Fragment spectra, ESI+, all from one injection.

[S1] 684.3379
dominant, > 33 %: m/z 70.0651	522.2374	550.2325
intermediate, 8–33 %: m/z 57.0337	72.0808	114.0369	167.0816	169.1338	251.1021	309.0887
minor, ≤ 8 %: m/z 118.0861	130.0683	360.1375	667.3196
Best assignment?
Small ions: 169.1338 C9H17N2O+, 167.0816 C8H11N2O2+, 118.0861 C5H12NO2+, 72.0808 C4H10N+, 70.0651 C4H8N+, 57.0337 C3H5O+. Possible markers: 70.0651 (proline immonium). RT 358 s.

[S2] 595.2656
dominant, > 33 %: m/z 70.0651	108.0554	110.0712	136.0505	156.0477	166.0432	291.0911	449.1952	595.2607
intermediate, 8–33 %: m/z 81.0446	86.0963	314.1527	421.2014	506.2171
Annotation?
Small ions: 110.0712 C5H8N3+, 108.0554 C5H6N3+, 86.0963 C5H12N+, 81.0446 C4H5N2+, 70.0651 C4H8N+. Possible markers: 110.0712 (histidine immonium), 86.0963 (leucine or isoleucine immonium), 70.0651 (proline immonium). RT 211 s.

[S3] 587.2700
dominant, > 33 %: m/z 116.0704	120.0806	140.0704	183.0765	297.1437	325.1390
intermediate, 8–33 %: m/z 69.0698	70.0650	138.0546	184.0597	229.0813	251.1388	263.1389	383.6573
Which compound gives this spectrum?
Small ions: 140.0704 C7H10NO2+, 138.0546 C7H8NO2+, 120.0806 C8H10N+, 116.0704 C5H10NO2+, 70.0650 C4H8N+, 69.0698 C5H9+. Possible markers: 120.0806 (phenylalanine immonium), 70.0650 (proline immonium). Formula candidates: C29H39N4O9+, score 0.21. RT 301 s.

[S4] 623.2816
dominant, > 33 %: m/z 136.0758 [C8H10NO+]	146.0600 [C9H8NO+]	188.0706 [C11H10NO2+]
intermediate, 8–33 %: m/z 70.0652 [C4H8N+]	72.0809 [C4H10N+]	86.0963 [C5H12N+]	91.0682	119.0491 [C8H7O+]	159.0917 [C10H11N2+]	205.0965 [C11H13N2O2+]	273.1227 [C15H17N2O3+]	301.1165	318.1448 [C16H20N3O4+]	588.2438 [C31H34N5O7+ loss of H2O + NH3]
Annotation?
Tentative composition C31H39N6O8+. (p = 0.76). RT 264 s.

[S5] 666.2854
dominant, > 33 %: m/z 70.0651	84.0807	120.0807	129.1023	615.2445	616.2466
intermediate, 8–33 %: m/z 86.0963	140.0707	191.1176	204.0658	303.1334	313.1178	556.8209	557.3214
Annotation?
C34H41N4O10+; most likely C34H40N4O10 as [M+H]+. No structure assigned. What was isolated is the M+1 isotope of that ion. (p = 0.84). RT 270 s.

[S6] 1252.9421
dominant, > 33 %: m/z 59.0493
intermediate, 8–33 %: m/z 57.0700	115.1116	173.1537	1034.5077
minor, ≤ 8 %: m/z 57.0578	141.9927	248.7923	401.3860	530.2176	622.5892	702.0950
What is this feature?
Small ions: 173.1537 C10H21O2+, 115.1116 C7H15O+, 59.0493 C3H7O+, 57.0700 C4H9+. RT 594 s.

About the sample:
Organism or sample type: Mus musculus
MS platform: Q Exactive
Study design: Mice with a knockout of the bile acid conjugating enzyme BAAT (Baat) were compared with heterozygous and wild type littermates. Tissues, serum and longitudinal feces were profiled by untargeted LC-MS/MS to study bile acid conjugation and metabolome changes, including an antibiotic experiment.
Material: feces
Extract: 70% methanol
Genotype: heterozygous Baat knockout
Dataset: BAAT knockout mouse metabolome
